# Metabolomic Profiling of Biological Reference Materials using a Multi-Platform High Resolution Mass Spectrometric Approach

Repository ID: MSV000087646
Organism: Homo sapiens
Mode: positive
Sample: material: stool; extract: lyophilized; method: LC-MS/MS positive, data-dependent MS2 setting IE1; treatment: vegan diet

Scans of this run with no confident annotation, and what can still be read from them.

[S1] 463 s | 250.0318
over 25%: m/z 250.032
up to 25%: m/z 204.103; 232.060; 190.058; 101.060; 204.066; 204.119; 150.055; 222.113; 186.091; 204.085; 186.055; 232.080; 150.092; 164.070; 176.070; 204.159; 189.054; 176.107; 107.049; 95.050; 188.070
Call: Ion formula C9H9NNaO6+; adduct and structure open. Another ion of the same compound would help confirm this.

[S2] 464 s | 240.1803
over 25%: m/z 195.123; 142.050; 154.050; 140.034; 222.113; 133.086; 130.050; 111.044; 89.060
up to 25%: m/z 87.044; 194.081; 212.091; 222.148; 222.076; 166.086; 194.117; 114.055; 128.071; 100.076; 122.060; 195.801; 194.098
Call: Ion formula C10H26NO5+; adduct and structure open. A better scan would help confirm this.

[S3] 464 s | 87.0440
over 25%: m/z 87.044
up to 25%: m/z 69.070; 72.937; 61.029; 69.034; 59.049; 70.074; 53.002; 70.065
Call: C4H7O2+; most likely C4H6O2 as [M+H]+. No structure assigned.

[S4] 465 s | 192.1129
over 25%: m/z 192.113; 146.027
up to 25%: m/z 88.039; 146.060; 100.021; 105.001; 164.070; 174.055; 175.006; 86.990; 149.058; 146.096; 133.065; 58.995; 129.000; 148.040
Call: Tentative composition C10H14N3O+. Another ion of the same compound would help confirm this.

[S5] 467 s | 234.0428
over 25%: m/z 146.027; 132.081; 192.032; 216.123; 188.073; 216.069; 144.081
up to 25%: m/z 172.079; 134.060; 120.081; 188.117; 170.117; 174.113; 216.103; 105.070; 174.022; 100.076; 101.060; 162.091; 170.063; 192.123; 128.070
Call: Tentative composition C8H12NO5S+.

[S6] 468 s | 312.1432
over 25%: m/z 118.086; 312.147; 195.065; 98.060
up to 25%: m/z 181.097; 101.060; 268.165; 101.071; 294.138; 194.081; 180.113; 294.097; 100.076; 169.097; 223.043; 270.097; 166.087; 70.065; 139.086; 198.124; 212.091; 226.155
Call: By mass alone: 169.097 C8H13N2O2+, 166.087 C9H12NO2+, 118.086 C5H12NO2+, 101.071 C4H9N2O+, 101.060 C5H9O2+, 100.076 C5H10NO+, 98.060 C5H8NO+. Tentative formulas, best first: C15H22NO6+, score 0.17. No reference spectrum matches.

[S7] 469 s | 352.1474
over 25%: m/z 238.116 [C9H17N3NaO3+]
up to 25%: m/z 308.157 [C13H23N3NaO4+ (loss of CO2)]; 352.145 [precursor]; 290.147 [C13H21N3NaO3+ (loss of CH2O3)]; 165.063 [C6H10N2NaO2+]; 334.132; 166.084
Call: C14H23N3NaO6+; most likely C14H23N3O6 as [M+Na]+. No structure assigned.

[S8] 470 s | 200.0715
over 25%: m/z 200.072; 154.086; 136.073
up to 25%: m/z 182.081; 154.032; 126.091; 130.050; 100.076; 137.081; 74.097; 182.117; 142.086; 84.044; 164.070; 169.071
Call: Ion formula C7H15NNaO2S+; adduct and structure open. Another ion of the same compound would help confirm this.
